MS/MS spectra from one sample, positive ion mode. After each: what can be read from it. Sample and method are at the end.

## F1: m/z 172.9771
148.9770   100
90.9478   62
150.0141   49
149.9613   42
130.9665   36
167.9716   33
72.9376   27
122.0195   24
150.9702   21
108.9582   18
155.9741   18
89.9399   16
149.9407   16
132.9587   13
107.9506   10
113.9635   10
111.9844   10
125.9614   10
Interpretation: Reads as inorganic or metal-containing ion. (p = 0.80). tR 1.1 min.

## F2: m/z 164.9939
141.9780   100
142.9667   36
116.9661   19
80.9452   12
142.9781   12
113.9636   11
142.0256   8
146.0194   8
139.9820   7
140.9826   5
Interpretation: Reads as inorganic or metal-containing ion. (p = 0.80). tR 1.0 min.

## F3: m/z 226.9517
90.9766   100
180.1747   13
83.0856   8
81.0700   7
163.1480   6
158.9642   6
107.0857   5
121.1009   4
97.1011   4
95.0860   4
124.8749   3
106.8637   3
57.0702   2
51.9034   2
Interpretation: Formula: undetermined. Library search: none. tR 4.3 min.

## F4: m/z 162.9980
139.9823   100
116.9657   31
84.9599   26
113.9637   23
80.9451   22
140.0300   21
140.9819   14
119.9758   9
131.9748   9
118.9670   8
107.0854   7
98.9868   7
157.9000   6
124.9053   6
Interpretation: Reads as inorganic or metal-containing ion. (p = 0.80). tR 1.4 min.

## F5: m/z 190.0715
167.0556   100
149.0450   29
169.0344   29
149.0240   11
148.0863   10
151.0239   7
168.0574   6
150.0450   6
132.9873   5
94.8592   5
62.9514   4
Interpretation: Reads as siloxane background ion. (p = 0.95). tR 7.5 min.

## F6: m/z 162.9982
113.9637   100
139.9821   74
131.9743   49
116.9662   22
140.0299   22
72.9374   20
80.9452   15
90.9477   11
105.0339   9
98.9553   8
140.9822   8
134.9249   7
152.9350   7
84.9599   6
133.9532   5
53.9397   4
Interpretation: Reads as inorganic or metal-containing ion. (p = 0.80). tR 3.1 min.

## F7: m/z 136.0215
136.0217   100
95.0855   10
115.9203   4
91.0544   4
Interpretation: Ion formula probably C7H6NS+. tR 9.1 min.

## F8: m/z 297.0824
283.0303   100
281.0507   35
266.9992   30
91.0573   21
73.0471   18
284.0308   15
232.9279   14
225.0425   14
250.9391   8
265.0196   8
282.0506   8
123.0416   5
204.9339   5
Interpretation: Reads as metal adduct ion. (p = 0.72). tR 5.8 min.

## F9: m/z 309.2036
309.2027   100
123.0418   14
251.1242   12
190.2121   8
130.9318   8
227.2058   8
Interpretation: Ion formula probably C16H30NaO4+. tR 7.1 min.

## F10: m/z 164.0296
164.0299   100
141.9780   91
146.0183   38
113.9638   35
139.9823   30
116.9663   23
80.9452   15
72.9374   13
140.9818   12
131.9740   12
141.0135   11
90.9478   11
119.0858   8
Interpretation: Reads as inorganic or metal-containing ion. (p = 0.80). tR 0.1 min.

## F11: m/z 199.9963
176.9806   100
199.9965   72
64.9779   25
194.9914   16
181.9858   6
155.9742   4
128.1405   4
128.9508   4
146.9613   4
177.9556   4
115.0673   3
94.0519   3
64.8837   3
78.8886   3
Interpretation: Reads as inorganic or metal-containing ion. (p = 0.80). tR 0.3 min.

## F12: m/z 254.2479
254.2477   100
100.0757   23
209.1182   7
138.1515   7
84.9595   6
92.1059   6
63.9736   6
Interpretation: Ion formula probably C16H32NO+. tR 5.2 min.

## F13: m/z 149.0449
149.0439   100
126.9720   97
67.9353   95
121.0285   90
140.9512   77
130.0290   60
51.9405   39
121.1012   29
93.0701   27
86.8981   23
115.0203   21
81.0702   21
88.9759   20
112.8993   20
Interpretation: Formula: undetermined. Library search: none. tR 7.5 min.

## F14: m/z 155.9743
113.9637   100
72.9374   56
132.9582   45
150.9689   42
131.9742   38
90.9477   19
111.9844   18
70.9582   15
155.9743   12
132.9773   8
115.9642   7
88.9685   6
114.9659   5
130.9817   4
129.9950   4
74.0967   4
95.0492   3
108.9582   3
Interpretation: Reads as inorganic or metal-containing ion. (p = 0.80). tR 0.3 min.

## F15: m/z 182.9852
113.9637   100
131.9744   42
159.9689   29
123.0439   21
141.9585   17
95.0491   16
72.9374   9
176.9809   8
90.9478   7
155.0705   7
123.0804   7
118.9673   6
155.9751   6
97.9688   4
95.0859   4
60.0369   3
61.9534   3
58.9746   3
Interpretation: Probably not a sample metabolite as such: iron adduct ion, FeC5H7N2O2+. (p = 0.88). tR 4.1 min.

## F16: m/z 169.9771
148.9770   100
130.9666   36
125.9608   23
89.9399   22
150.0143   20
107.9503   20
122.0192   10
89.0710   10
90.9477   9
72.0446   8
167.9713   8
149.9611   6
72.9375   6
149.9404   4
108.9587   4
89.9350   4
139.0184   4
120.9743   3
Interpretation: Reads as inorganic or metal-containing ion. (p = 0.80). tR 2.3 min.

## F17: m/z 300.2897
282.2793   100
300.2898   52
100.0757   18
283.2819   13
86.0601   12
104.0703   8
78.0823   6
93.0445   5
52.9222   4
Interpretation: Tentatively the lipid SPB 18:1;O2 (C18H37NO2, [M+H]+). (p = 0.57). tR 5.9 min.
Fragment ions: 86.0601: C4H8NO+; 100.0757: C5H10NO+; 104.0703: C4H10NO2+ loss of C14H28; 282.2793: C18H36NO+ loss of H2O; 300.2898: C18H38NO2+ (precursor)

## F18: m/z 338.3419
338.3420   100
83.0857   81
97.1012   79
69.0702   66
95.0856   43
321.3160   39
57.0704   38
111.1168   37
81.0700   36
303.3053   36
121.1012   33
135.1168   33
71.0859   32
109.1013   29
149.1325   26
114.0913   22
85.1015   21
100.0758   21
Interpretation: Likely formula C22H43NO ([M+H]+, ion C22H44NO+). (p = 0.95). tR 7.9 min.
Fragment ions: 57.0704: C4H9+; 69.0702: C5H9+; 71.0859: C5H11+; 81.0700: C6H9+; 83.0857: C6H11+; 85.1015: C6H13+; 95.0856: C7H11+; 97.1012: C7H13+; 100.0758: C5H10NO+; 109.1013: C8H13+; 111.1168: C8H15+; 114.0913: C6H12NO+; 121.1012: C9H13+; 135.1168: C10H15+; 149.1325: C11H17+ loss of C11H27NO; 303.3053: C22H39+ loss of H2O + NH3; 321.3160: C22H41O+ loss of NH3; 338.3420: C22H44NO+ (precursor)

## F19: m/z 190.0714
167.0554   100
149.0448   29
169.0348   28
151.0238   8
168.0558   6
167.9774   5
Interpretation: Reads as siloxane background ion. (p = 0.95). tR 2.9 min.

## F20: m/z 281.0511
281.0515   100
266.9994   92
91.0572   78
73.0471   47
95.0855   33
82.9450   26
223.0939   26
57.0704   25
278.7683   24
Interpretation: Reads as siloxane background ion. (p = 0.95). tR 5.8 min.

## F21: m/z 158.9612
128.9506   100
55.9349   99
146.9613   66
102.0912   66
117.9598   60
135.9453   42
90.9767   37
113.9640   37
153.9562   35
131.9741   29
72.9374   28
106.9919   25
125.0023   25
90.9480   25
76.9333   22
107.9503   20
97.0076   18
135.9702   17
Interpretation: Reads as inorganic or metal-containing ion. (p = 0.80). tR 4.6 min.

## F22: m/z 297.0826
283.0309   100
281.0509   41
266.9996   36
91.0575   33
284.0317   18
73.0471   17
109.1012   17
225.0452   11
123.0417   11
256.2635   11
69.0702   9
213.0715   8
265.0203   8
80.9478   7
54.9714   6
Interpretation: Probably not a sample metabolite as such: iron adduct ion, FeC10H25O4S+. (p = 0.68). tR 7.5 min.

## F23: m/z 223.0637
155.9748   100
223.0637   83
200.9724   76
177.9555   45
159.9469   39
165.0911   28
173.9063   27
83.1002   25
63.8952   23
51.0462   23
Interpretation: Reads as metal adduct ion. (p = 0.56). tR 8.7 min.

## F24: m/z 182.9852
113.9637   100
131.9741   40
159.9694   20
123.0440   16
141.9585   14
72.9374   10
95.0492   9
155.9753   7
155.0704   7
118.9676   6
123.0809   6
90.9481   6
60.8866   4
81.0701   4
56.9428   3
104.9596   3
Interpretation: Reads as inorganic or metal-containing ion. (p = 0.80). tR 4.7 min.

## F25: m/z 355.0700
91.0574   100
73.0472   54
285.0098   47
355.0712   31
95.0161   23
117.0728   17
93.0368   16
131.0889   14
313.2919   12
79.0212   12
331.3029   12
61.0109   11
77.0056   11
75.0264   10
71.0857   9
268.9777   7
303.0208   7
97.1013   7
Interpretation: Reads as siloxane background ion. A better scan would help confirm this. (p = 0.93). tR 8.1 min.

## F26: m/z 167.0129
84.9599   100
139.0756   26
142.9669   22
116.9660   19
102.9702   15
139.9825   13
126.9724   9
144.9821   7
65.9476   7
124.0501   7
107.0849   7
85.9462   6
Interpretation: Reads as inorganic or metal-containing ion. (p = 0.65). tR 0.9 min.

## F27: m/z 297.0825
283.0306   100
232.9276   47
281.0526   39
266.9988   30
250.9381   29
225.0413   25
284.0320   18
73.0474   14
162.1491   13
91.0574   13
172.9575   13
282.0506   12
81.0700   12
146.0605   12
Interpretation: Reads as metal adduct ion. (p = 0.72). tR 6.7 min.

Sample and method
Instrument: Q Exactive
Sample: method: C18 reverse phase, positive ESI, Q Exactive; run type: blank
Project: SD Zoo - Rhino fecal samples 2019
Repository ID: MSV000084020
